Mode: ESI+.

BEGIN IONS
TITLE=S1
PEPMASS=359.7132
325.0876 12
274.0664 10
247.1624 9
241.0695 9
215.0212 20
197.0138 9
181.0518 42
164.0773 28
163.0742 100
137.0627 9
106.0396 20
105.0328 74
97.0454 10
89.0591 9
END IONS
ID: Small ions: 106.0396 C5H4N3+, 89.0591 C4H9O2+. No formula scored well. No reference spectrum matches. RT = 3.8 min

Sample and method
Source: Homo sapiens
Mass spectrometer: maXis
Study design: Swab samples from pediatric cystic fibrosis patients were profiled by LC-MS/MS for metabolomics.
Method: maXis LC-MS/MS
Clinical group: pediatric cystic fibrosis
Title: Pediatric CF samples
